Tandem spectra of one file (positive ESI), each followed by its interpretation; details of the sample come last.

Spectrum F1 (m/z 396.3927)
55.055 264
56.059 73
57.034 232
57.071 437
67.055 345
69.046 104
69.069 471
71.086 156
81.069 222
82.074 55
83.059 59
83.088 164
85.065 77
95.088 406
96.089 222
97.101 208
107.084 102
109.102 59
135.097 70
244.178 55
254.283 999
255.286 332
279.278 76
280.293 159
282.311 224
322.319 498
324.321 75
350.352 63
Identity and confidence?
Tentative formulas, best first: C24H50N3O+ 0.12. By mass alone: 109.102 C8H13+, 97.101 C7H13+, 71.086 C5H11+, 69.069 C5H9+, 69.046 C3H5N2+, 67.055 C5H7+, 57.071 C4H9+, 57.034 C3H5O+, 55.055 C4H7+. Elutes at 288 s.

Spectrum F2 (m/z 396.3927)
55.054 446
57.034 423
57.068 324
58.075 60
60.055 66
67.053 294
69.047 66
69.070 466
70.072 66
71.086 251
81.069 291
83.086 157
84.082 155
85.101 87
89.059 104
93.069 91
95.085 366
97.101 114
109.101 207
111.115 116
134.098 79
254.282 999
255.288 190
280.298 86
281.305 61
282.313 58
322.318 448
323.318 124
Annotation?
Tentative formulas, best first: C24H50N3O+ 0.12. By mass alone: 109.101 C8H13+, 97.101 C7H13+, 89.059 C4H9O2+, 85.101 C6H13+, 84.082 C5H10N+, 83.086 C6H11+, 71.086 C5H11+, 69.070 C5H9+, 57.034 C3H5O+, 55.054 C4H7+. Often a marker: 84.082 (lysine or pipecolate immonium); isomers are possible. Elutes at 289 s.

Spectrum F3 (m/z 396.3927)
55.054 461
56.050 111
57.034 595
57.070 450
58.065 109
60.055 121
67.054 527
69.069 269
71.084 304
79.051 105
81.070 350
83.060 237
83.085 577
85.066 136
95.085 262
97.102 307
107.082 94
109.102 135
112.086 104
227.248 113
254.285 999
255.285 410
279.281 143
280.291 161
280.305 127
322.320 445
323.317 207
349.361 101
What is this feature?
Tentative formulas, best first: C24H50N3O+ 0.14. By mass alone: 109.102 C8H13+, 97.102 C7H13+, 85.066 C5H9O+, 83.085 C6H11+, 81.070 C6H9+, 71.084 C5H11+, 69.069 C5H9+, 58.065 C3H8N+, 57.070 C4H9+, 57.034 C3H5O+, 56.050 C3H6N+, 55.054 C4H7+. Elutes at 290 s.

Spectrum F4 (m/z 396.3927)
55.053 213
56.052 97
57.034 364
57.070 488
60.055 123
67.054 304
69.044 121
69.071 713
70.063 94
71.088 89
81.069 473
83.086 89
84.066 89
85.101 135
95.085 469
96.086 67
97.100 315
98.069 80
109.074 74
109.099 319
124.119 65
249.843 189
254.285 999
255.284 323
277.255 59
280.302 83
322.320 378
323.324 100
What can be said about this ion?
Tentative formulas, best first: C24H50N3O+ 0.21. By mass alone: 97.100 C7H13+, 95.085 C7H11+, 85.101 C6H13+, 83.086 C6H11+, 69.071 C5H9+, 69.044 C3H5N2+, 57.070 C4H9+, 57.034 C3H5O+, 55.053 C4H7+. Elutes at 291 s.

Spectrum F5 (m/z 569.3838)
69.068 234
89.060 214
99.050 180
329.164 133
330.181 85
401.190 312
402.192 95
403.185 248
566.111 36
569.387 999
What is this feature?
Ion formula C30H58NaO6S+; adduct and structure open. This ion alone may not settle the call. Elutes at 291 s.

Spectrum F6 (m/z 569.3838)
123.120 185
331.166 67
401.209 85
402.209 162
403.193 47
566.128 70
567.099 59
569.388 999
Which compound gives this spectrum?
Ion formula C30H58NaO6S+; adduct and structure open. This ion alone may not settle the call. Elutes at 291 s.

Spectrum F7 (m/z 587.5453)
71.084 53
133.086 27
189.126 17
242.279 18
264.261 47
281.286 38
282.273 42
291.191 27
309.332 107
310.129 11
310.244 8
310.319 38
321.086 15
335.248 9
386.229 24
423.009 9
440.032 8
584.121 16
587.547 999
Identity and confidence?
Ion formula C36H72N2NaO2+; adduct and structure open. This ion alone may not settle the call. Elutes at 292 s.

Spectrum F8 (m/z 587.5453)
74.094 29
102.130 12
106.064 17
187.141 12
237.235 10
281.295 151 C18H37N2+
282.279 39 C18H36NO+
285.216 17
291.226 7
309.325 54 C20H41N2+
310.310 15 C20H40NO+
398.187 24
403.296 14
487.325 14
541.318 36
587.545 999 C36H72N2NaO2+ (precursor)
Which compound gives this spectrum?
Tentatively N-[2-(hexadecanoylamino)ethyl]octadecanamide, CCCCCCCCCCCCCCCCCC(=O)NCCNC(=O)CCCCCCCCCCCCCCC or a related isomer (C36H72N2O2, [M+Na]+). This ion alone may not settle the call. (p = 0.69). Elutes at 293 s.

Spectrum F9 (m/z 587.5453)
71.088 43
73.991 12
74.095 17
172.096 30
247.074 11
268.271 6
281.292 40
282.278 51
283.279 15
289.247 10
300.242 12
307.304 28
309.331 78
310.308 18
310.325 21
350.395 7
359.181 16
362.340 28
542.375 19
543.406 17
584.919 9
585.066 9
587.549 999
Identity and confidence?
Ion formula C36H72N2NaO2+; adduct and structure open. This ion alone may not settle the call. Elutes at 293 s.

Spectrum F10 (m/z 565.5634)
57.034 23
57.069 20
61.076 115 C2H9N2+
67.055 18
69.069 28
72.089 24
81.071 23
83.083 32
89.057 18
102.981 27
109.098 16
120.993 37
122.999 18
147.067 15
198.217 18
236.190 15
281.292 122 C18H37N2+
282.279 999 C18H36NO+
283.282 195
284.284 45
299.299 29
299.350 30
309.329 75 C20H41N2+
310.310 957 C20H40NO+
311.314 178
312.313 19
327.329 34
399.334 17
What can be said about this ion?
Likely N-[2-(hexadecanoylamino)ethyl]octadecanamide, CCCCCCCCCCCCCCCCCC(=O)NCCNC(=O)CCCCCCCCCCCCCCC or a close isomer (C36H72N2O2, [M+H]+). (p = 0.71). Elutes at 293 s.
Candidates for C36H72N2O2 [M+H]+, with the chance of each: N-[2-(hexadecanoylamino)ethyl]octadecanamide, CCCCCCCCCCCCCCCCCC(=O)NCCNC(=O)CCCCCCCCCCCCCCC, p=0.71; other, p=0.29

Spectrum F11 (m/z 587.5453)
69.066 29
71.085 22 C5H11+
74.096 13 C4H12N+
87.045 20 C4H7O2+
87.959 6
89.059 19
133.085 26
159.114 35
161.101 16
183.092 21
229.148 5
281.292 97 C18H37N2+
309.323 72 C20H41N2+
310.305 33
471.383 33
584.013 8
587.546 999 C36H72N2NaO2+ (precursor)
Best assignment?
Tentatively N-[2-(hexadecanoylamino)ethyl]octadecanamide, CCCCCCCCCCCCCCCCCC(=O)NCCNC(=O)CCCCCCCCCCCCCCC or a related isomer (C36H72N2O2, [M+Na]+). This ion alone may not settle the call. (p = 0.69). Elutes at 294 s.

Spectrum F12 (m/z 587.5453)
58.063 74
59.049 9 C3H7O+
71.085 47 C5H11+
86.104 15
87.092 19 C4H11N2+
89.058 46
93.066 32
135.102 24
143.072 7
180.080 73
184.096 59
211.080 24
247.198 30
277.755 12
281.294 31 C18H37N2+
281.318 13 C20H41+
282.277 42 C18H36NO+
309.326 73 C20H41N2+
325.317 30
334.755 12
390.354 9
554.424 5
584.799 10
585.065 7
587.547 999 C36H72N2NaO2+ (precursor)
What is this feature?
Ion formula C36H72N2NaO2+; adduct and structure open. This ion alone may not settle the call. (p = 0.98). Elutes at 294 s.

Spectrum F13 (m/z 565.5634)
57.031 26
57.070 37
58.072 12
59.046 16
61.075 93 C2H9N2+
72.088 14
83.082 15
85.061 12
85.101 18
87.041 22
95.085 14
254.260 16
281.292 67
282.278 999 C18H36NO+
283.282 229
284.284 28
292.860 14
293.733 16
299.309 20
309.331 106
310.310 899 C20H40NO+
311.315 199
312.312 13
313.749 10
327.328 13
Identity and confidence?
Likely N-[2-(hexadecanoylamino)ethyl]octadecanamide, CCCCCCCCCCCCCCCCCC(=O)NCCNC(=O)CCCCCCCCCCCCCCC or a close isomer (C36H72N2O2, [M+H]+). (p = 0.72). Elutes at 295 s.
Candidates for C36H72N2O2 [M+H]+, with the chance of each: N-[2-(hexadecanoylamino)ethyl]octadecanamide, CCCCCCCCCCCCCCCCCC(=O)NCCNC(=O)CCCCCCCCCCCCCCC, p=0.72; other, p=0.28

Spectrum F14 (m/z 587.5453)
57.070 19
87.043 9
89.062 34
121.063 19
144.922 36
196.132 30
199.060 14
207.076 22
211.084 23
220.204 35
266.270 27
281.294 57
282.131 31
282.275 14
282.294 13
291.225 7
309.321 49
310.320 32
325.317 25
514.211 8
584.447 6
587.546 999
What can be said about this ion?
Ion formula C36H72N2NaO2+; adduct and structure open. This ion alone may not settle the call. Elutes at 295 s.

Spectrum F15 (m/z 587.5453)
71.086 91 C5H11+
81.028 34
87.091 12 C4H11N2+
237.237 22
242.287 29
281.296 19 C18H37N2+
282.289 75
309.317 8 C21H41O+
310.307 44 C20H40NO+
310.326 36
334.344 6
453.870 29
569.530 16
571.609 14
584.656 12
585.275 13
587.548 999 C36H72N2NaO2+ (precursor)
Which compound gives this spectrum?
Tentatively N-[2-(hexadecanoylamino)ethyl]octadecanamide, CCCCCCCCCCCCCCCCCC(=O)NCCNC(=O)CCCCCCCCCCCCCCC or a related isomer (C36H72N2O2, [M+Na]+). This ion alone may not settle the call. (p = 0.69). Elutes at 296 s.

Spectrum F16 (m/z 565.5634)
57.070 31
58.076 10
60.045 12
61.075 89 C2H9N2+
71.084 22
85.099 19
87.041 16
95.090 12
96.040 13
109.098 18
281.294 80 C18H37N2+
281.318 12
282.279 887 C18H36NO+
283.282 261
284.283 30
299.304 38
309.325 72 C20H41N2+
310.310 999 C20H40NO+
311.313 180
312.331 29
428.374 13
Which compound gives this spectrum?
Likely N-[2-(hexadecanoylamino)ethyl]octadecanamide, CCCCCCCCCCCCCCCCCC(=O)NCCNC(=O)CCCCCCCCCCCCCCC or a close isomer (C36H72N2O2, [M+H]+). (p = 0.72). Elutes at 296 s.
Candidates for C36H72N2O2 [M+H]+, with the chance of each: N-[2-(hexadecanoylamino)ethyl]octadecanamide, CCCCCCCCCCCCCCCCCC(=O)NCCNC(=O)CCCCCCCCCCCCCCC, p=0.72; other, p=0.28

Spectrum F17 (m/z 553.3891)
59.049 223 C3H7O+
73.031 20
81.033 120 C5H5O+
85.099 39
87.046 270
89.058 278
149.082 31
179.106 10
263.198 56 C15H28NaO2+
264.202 29
312.169 85
313.178 999 C15H30NaO3S+
313.786 43
313.945 42
314.111 25
314.176 160
315.178 54
402.319 85
462.351 102
490.398 44
Annotation?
Best ion formula, uncertain: C30H58NaO5S+. This scan alone may not settle the call. (p = 0.69). Elutes at 297 s.
Candidates for C30H58O5S [M+Na]+, with the chance of each: Didodecyl 3,3'-sulphinylbispropionate, CCCCCCCCCCCCOC(=O)CC[S+]([O-])CCC(=O)OCCCCCCCCCCCC, p=0.24; other, p=0.76

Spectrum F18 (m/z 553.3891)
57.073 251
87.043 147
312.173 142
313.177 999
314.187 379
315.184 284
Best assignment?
Best ion formula, uncertain: C30H58NaO5S+. Much of the strong signal is not assigned to this ion. Elutes at 298 s.

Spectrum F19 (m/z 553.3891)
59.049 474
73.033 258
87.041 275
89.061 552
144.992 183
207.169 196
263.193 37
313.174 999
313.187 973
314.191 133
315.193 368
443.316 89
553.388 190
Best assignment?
Best ion formula, uncertain: C30H58NaO5S+. This scan alone may not settle the call. Much of the strong signal is not assigned to this ion. Elutes at 298 s.

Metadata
Source given for the study: Marine sponges, algae and tunicates
Study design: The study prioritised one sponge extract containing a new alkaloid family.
Material: marine sponge n-BuOH extract
Method: UPLC-QTOF MS/MS, Agilent 6545
Extract: n-BuOH partition of EtOH extract
Project: Marine Specimens Lab
MassIVE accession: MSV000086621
